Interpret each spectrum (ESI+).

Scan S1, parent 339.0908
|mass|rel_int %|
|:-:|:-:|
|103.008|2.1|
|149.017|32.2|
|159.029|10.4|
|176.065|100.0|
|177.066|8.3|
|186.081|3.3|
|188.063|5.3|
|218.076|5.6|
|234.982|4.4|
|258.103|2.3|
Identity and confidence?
Mass differences fit C6H12O6 to 159.029. Ranked ion formulas (unconfirmed): C17H15N4O2S+ (score 0.32, explains 100%). RT 0.4 min.

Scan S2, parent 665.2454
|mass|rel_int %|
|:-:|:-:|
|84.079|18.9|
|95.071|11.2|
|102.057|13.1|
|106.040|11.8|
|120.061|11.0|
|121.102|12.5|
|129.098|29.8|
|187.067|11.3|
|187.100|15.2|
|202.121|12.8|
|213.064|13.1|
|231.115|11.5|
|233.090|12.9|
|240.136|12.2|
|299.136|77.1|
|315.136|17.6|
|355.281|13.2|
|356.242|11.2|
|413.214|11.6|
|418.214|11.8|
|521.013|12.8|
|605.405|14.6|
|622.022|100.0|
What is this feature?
Small ions: 121.102 C9H13+, 84.079 C5H10N+. Possible markers: 84.079 (lysine or pipecolate immonium). RT 5.3 min.

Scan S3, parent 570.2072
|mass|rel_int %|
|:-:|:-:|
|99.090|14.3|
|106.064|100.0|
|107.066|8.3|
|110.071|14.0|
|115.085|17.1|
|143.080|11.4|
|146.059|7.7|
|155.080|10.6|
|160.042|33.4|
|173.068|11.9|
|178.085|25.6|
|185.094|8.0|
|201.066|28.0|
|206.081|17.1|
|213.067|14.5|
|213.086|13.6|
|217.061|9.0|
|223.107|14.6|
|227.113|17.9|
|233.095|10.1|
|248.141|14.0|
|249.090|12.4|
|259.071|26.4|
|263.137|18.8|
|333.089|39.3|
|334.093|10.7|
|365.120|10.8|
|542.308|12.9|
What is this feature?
Small ions: 115.085 C5H11N2O+, 99.090 C5H11N2+. RT 3.6 min.

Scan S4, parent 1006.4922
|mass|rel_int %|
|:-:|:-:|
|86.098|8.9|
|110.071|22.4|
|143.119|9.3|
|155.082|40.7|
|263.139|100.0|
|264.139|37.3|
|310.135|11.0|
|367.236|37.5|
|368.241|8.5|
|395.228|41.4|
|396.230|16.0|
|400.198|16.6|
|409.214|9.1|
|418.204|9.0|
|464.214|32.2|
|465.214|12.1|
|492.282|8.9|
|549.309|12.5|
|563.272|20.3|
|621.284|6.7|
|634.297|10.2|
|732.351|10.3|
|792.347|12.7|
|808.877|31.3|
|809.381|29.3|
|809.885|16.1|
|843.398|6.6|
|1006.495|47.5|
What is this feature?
Small ions: 143.119 C7H15N2O+, 86.098 C5H12N+. RT 4.0 min.

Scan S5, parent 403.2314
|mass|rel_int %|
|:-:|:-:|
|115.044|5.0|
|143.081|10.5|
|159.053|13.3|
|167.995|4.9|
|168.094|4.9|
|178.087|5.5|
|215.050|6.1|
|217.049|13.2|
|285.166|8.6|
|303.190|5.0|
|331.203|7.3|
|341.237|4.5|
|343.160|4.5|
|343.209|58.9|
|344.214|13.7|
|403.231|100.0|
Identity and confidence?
Ion C18H36NaO8+, likely [M+Na]+ of C18H36O8; structure open. A better scan would help confirm this. RT 4.2 min.

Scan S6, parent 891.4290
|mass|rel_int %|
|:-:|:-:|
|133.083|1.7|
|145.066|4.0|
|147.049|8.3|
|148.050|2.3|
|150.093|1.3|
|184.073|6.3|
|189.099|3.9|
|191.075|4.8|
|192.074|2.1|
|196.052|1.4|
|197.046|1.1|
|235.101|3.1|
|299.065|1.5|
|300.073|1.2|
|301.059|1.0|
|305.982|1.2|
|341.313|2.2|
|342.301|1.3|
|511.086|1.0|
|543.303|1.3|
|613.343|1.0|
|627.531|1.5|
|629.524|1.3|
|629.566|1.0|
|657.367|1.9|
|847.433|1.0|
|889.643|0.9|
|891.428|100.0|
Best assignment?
Mass differences fit CO2 to 847.433. RT 8.7 min.

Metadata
Species: Homo sapiens
Acquired on: maXis
Study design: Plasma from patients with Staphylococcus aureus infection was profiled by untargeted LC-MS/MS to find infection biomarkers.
This injection: material: plasma
Data set: S aureus infection biomarkers
Tags: GNPS, Metabolomics, plasma, human
